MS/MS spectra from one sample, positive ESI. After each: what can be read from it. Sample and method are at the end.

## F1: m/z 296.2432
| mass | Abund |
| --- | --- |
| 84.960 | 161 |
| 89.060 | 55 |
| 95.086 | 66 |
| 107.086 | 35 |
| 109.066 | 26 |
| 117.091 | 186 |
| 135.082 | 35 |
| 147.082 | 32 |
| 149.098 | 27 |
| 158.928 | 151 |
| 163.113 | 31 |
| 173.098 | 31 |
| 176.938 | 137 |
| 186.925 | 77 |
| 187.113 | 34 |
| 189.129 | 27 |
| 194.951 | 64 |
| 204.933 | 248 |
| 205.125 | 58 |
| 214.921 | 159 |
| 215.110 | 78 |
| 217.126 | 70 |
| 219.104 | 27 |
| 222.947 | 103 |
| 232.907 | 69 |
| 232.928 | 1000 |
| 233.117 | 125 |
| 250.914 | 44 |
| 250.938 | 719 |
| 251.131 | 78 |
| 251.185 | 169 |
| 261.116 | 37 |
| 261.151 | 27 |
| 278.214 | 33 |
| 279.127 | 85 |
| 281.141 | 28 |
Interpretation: Reads as inorganic or metal-containing ion. A better scan would help confirm this. tR 2.5 min.

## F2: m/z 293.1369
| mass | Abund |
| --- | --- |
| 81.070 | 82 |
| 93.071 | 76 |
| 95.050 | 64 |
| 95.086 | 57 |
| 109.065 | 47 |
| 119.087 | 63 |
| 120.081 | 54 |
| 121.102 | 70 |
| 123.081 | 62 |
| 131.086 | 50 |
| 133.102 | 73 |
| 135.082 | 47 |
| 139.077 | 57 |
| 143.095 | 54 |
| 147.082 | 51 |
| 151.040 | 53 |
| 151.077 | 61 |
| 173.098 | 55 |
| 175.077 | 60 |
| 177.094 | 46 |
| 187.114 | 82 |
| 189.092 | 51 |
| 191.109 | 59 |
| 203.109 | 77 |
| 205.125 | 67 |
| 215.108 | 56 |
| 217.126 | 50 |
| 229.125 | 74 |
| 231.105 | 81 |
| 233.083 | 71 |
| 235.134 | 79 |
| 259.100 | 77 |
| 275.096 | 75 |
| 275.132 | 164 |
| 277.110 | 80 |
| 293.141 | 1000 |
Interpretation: Fragments with one fitting formula: 151.077 C9H11O2+, 133.102 C10H13+, 131.086 C10H11+, 123.081 C8H11O+, 121.102 C9H13+, 120.081 C8H10N+, 119.087 C9H11+, 95.086 C7H11+, 95.050 C6H7O+, 93.071 C7H9+, 81.070 C6H9+. Often a marker: 120.081 (phenylalanine immonium); isomers are possible. tR 2.5 min.

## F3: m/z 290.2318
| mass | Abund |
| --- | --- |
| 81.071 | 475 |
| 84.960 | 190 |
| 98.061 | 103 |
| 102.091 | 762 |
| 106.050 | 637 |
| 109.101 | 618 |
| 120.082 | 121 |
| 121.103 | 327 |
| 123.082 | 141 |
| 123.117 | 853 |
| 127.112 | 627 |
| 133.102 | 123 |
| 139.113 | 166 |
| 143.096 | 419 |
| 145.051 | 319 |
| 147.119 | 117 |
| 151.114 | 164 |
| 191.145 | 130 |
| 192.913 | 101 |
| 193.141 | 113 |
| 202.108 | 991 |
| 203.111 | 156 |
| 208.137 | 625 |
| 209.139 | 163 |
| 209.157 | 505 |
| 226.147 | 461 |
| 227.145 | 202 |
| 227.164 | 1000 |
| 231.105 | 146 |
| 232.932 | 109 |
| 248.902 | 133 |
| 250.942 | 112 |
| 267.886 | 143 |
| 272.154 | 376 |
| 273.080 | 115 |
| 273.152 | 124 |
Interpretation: Fragments with one fitting formula: 106.050 C3H8NO3+, 81.071 C6H9+. tR 2.5 min.

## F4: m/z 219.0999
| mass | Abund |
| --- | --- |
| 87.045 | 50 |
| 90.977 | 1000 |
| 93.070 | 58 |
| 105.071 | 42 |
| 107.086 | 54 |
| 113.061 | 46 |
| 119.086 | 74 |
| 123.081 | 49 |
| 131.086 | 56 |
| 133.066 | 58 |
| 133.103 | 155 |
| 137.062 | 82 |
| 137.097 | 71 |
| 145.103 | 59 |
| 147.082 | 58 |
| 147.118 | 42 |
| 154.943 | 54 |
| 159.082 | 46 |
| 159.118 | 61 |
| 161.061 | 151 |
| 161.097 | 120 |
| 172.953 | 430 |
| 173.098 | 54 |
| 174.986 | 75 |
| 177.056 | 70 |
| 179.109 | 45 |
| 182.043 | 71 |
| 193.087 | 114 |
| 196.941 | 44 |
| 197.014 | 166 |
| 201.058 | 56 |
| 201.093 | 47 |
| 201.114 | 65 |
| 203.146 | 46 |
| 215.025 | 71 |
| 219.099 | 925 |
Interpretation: Ion formula C11H16NaO3+; adduct and structure open. This ion alone may not settle the call. tR 2.5 min.

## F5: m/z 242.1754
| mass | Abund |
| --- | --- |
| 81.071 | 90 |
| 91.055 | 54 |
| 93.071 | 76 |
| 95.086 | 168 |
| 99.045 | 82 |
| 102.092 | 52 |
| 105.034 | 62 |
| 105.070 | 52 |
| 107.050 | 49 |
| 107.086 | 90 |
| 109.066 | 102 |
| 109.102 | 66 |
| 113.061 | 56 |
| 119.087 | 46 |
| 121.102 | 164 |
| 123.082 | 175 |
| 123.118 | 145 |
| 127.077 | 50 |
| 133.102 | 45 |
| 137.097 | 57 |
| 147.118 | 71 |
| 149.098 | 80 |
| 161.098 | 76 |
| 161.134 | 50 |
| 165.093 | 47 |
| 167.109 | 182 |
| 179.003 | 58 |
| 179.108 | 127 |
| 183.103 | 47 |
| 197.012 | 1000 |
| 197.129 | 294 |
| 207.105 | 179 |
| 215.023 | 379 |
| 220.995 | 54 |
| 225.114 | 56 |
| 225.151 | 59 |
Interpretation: Tentative composition C13H24NO3+. Much of the strong signal is not assigned to this ion. tR 2.5 min.

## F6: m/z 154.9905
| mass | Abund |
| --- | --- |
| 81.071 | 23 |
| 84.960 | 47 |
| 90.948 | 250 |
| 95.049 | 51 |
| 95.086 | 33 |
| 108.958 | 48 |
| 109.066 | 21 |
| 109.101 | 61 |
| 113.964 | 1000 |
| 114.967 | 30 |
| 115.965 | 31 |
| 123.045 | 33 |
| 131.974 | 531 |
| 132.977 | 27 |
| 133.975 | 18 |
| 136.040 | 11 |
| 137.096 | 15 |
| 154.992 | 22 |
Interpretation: Likely iron adduct ion: FeC4H7N2O+. tR 2.5 min.

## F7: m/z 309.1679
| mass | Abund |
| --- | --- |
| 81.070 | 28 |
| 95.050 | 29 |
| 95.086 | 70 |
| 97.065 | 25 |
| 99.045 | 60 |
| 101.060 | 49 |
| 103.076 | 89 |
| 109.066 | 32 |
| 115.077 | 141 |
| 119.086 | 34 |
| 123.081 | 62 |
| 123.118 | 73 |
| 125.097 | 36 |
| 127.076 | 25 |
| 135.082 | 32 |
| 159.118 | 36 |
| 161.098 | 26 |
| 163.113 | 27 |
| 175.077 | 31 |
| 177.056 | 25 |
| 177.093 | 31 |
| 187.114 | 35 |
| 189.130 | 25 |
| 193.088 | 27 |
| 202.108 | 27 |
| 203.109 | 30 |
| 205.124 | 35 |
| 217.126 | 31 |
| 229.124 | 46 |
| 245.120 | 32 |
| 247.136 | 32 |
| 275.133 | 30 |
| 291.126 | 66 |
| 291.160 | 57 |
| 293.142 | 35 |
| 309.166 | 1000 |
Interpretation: Formula candidates: C17H25O5+ 0.55. The first would be C17H24O5 as [M+H]+. If C17H25O5+: assigned ions: 291.160 C17H23O4+, 229.124 C15H17O2+, 193.088 C11H13O3+, 177.056 C10H9O3+, 159.118 C12H15+, 135.082 C9H11O+, 127.076 C7H11O2+, 125.097 C8H13O+, 123.118 C9H15+, 123.081 C8H11O+, 119.086 C9H11+, 115.077 C6H11O2+, 109.066 C7H9O+, 103.076 C5H11O2+, 101.060 C5H9O2+, 99.045 C5H7O2+, 97.065 C6H9O+, 95.086 C7H11+, 95.050 C6H7O+, 81.070 C6H9+. tR 2.5 min.

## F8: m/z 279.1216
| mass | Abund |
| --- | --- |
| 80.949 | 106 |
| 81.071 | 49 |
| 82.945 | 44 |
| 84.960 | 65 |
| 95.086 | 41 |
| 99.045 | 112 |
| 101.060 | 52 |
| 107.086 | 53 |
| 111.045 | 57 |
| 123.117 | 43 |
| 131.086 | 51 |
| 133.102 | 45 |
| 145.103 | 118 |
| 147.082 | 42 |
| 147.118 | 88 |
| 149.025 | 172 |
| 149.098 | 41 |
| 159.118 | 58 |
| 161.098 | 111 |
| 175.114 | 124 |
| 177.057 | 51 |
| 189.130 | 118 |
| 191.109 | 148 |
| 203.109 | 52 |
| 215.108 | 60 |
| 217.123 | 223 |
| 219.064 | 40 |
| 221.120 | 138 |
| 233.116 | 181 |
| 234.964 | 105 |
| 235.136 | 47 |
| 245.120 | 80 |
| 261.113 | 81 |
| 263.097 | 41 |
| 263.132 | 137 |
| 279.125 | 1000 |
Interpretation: Ion formula C15H19O5+; adduct and structure open. A better scan would help confirm this. tR 2.6 min.

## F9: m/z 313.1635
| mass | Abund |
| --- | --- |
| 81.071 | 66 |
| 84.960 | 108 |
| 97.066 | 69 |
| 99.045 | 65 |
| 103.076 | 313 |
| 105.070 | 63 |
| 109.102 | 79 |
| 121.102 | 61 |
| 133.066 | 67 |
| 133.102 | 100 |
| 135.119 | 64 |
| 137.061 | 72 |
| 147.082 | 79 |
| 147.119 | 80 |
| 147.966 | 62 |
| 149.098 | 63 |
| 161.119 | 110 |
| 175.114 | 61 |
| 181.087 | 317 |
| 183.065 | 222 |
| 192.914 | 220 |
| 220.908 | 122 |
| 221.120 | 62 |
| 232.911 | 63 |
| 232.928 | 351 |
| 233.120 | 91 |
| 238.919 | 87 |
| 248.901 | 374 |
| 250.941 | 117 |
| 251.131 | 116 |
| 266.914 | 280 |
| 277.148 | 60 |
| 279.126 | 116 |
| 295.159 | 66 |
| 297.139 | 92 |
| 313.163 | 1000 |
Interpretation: Tentative composition C14H26NaO6+. A better scan would help confirm this. Much of the strong signal is not assigned to this ion. tR 2.6 min.

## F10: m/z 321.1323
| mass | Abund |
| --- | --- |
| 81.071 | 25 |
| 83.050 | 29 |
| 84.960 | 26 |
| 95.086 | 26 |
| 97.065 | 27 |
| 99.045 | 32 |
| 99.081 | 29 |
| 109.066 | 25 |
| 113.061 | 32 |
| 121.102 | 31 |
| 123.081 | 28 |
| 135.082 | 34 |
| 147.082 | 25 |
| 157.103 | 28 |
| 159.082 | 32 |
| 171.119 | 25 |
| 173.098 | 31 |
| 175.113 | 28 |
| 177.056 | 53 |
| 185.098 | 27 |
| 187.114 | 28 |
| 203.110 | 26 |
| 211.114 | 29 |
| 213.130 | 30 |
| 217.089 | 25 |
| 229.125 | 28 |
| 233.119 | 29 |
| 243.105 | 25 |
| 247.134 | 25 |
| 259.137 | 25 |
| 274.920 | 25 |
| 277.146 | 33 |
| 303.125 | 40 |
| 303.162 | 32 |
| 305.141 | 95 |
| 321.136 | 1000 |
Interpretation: Tentative composition C17H21O6+. A better scan would help confirm this. tR 2.6 min.

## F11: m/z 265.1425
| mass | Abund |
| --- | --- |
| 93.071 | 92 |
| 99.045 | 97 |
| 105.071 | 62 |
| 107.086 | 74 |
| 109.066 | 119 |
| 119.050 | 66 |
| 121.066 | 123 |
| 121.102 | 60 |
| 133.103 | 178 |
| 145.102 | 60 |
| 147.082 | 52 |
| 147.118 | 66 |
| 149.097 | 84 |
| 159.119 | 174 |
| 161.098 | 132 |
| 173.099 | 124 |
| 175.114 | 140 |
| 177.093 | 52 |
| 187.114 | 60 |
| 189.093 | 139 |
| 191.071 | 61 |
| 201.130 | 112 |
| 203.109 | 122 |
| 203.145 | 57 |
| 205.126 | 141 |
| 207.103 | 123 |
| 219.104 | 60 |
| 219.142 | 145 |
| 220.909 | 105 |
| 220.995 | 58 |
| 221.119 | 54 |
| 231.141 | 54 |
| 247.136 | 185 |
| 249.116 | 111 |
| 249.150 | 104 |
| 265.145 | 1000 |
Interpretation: Ion formula C15H21O4+; adduct and structure open. tR 2.6 min.

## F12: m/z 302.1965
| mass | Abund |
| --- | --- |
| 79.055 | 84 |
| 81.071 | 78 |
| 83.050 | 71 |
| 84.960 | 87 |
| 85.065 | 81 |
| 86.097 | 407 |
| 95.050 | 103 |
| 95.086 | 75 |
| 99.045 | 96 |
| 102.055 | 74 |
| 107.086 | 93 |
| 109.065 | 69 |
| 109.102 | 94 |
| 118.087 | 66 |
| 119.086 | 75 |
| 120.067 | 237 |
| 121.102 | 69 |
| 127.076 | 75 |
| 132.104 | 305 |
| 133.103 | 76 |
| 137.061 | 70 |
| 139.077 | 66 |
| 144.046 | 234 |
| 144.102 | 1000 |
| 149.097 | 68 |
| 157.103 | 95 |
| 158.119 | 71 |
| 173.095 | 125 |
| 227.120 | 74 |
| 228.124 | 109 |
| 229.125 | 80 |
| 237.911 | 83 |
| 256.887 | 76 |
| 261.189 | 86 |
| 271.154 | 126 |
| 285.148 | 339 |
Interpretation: C15H28NO5+; most likely C15H27NO5 as [M+H]+. No structure assigned. tR 2.6 min.
Peaks:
271.154: C14H23O5+ (loss of CH5N)
228.124: C11H18NO4+ (loss of C4H10O)
149.097: C10H13O+
144.102: C7H14NO2+
137.061: C8H9O2+
127.076: C7H11O2+
121.102: C9H13+
119.086: C9H11+
118.087: C5H12NO2+
109.102: C8H13+
109.065: C7H9O+
107.086: C8H11+
102.055: C4H8NO2+
99.045: C5H7O2+
95.086: C7H11+
95.050: C6H7O+
86.097: C5H12N+
85.065: C5H9O+
83.050: C5H7O+
81.071: C6H9+
79.055: C6H7+

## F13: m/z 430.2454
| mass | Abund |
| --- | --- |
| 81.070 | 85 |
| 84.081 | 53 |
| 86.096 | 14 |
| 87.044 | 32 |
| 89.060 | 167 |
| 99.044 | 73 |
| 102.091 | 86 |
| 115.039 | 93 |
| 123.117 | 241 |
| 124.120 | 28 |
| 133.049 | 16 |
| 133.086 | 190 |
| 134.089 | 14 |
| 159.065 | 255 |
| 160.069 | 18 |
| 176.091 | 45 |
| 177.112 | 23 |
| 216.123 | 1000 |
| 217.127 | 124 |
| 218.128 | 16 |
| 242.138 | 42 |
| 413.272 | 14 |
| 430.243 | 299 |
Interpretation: [M+H]+ of C21H35NO8, probably COC(=O)CCC(=O)OCCN1C(C)(C)CC(OC(=O)CCC(=O)OC)CC1(C)C. Class: Carboxylic acids and derivatives. tR 2.6 min.
Peaks:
430.243: precursor
242.138: C12H20NO4+
216.123: C10H18NO4+
176.091: C7H14NO4+
159.065: C7H11O4+ from *CCOC(=O)CCC(=O)OC
133.086: C6H13O3+
123.117: C9H15+
115.039: C5H7O3+ from *C(=O)CCC(=O)OC
102.091: C5H12NO+
99.044: C5H7O2+
89.060: C4H9O2+ from *CCC(=O)OC
84.081: C5H10N+ tetrahydropyridinium (piperidine type)
81.070: C6H9+
Chance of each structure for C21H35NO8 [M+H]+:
COC(=O)CCC(=O)OCCN1C(C)(C)CC(OC(=O)CCC(=O)OC)CC1(C)C: 0.77
none of these: 0.23

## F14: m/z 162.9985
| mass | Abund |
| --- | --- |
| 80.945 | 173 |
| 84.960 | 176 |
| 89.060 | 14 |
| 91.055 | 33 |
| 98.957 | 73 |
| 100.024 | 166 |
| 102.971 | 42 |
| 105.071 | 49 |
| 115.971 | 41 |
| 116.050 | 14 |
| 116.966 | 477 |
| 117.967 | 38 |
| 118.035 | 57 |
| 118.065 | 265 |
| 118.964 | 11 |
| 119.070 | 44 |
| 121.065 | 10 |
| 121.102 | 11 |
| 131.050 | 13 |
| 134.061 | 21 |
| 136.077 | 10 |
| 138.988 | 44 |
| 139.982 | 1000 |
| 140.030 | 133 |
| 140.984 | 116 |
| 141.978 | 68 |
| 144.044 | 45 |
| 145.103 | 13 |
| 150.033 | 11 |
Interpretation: Reads as inorganic or metal-containing ion. tR 2.6 min.

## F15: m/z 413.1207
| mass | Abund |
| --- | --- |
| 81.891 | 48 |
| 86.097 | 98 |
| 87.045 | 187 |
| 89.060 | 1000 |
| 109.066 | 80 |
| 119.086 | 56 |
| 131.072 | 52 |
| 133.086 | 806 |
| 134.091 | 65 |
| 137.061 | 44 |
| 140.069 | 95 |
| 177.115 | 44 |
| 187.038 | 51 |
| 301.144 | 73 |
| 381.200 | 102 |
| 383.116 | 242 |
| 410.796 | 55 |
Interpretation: Fragments with one fitting formula: 119.086 C9H11+, 109.066 C7H9O+, 89.060 C4H9O2+, 87.045 C4H7O2+, 86.097 C5H12N+. Often a marker: 89.060 (polyethylene glycol unit); isomers are possible. tR 2.6 min.

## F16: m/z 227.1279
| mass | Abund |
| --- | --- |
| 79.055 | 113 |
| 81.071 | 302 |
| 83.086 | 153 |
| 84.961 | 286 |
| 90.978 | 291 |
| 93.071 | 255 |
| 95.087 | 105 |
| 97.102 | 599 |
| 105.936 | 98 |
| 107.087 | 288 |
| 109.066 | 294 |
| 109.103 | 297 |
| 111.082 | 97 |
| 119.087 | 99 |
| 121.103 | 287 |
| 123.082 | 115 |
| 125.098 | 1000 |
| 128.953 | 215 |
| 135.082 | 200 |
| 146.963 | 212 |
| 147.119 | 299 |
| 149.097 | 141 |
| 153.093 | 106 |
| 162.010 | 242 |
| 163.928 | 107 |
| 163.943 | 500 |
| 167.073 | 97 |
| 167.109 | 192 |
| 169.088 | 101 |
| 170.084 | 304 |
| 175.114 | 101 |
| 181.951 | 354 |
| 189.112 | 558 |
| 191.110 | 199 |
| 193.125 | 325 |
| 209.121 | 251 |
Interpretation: Precursor loses C6H10O4 to 81.071. Fragments with one fitting formula: 149.097 C10H13O+, 123.082 C8H11O+, 119.087 C9H11+, 111.082 C7H11O+, 97.102 C7H13+, 95.087 C7H11+, 93.071 C7H9+, 83.086 C6H11+, 81.071 C6H9+, 79.055 C6H7+. tR 2.6 min.

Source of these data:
Sample origin: Zea mays with Bacillus subtilis
Instrument: Q-Exactive
Preparation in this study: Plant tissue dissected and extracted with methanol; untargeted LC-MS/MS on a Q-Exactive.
Material: corn plant tissue
Extract: methanol
Treatment: Bacillus subtilis inoculation
Data set: Corn-Bacillus Interaction V
Accession: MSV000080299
